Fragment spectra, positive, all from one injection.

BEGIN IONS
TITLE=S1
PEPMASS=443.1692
143.087 10 C11H11+
149.060 13 C9H9O2+
163.054 12 C13H7+
163.068 10
201.132 10
233.077 100 C11H14NaO4+
247.109 10 C16H16NaO+
248.144 10
339.140 9
377.231 9
425.252 15
427.219 12
427.263 12
441.225 12
END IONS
Ion formula C22H28NaO8+; adduct and structure open. This scan alone may not settle the call. Confidence 0.91. Retention time: 272 s.

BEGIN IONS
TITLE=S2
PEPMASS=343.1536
93.062 4
105.033 22 C7H5O+
107.042 4
123.048 4
159.088 3
163.014 4
163.074 100 C10H11O2+
164.080 15
182.093 3
227.108 3
231.063 3
289.164 4
303.037 5
307.228 5
END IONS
[M+H]+ of C20H22O5; a weak lead is Di(propylene glycol) dibenzoate, CC(COCC(C)OC(=O)c1ccccc1)OC(=O)c1ccccc1 or something close to it. This scan alone may not settle the call. Confidence 0.69. Retention time: 273 s.
Structure candidates for C20H22O5 [M+H]+, most likely first: Di(propylene glycol) dibenzoate, CC(COCC(C)OC(=O)c1ccccc1)OC(=O)c1ccccc1: 0.42 | 2-(2-benzoyloxypropoxy)propyl benzoate, CC(COC(=O)c1ccccc1)OCC(C)OC(=O)c1ccccc1: 0.09 | 3-(3-benzoyloxypropoxy)propyl benzoate, O=C(OCCCOCCCOC(=O)c1ccccc1)c1ccccc1: 0.06 | none of these: 0.43

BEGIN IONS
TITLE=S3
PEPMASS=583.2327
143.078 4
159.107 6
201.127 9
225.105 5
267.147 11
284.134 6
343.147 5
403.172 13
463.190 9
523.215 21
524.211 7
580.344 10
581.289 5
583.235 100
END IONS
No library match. Formula: undetermined. Losses from the precursor: C2H4O2 to 523.215, C6H12O6 to 403.172. Retention time: 273 s.

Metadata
Organism: Homo sapiens
Mass spectrometer: maXis
Clinical group: deceased
Material: skin swab
Method: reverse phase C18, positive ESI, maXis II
Treatment: decomposition of donor body outdoors
Extract: 80% methanol
Dataset: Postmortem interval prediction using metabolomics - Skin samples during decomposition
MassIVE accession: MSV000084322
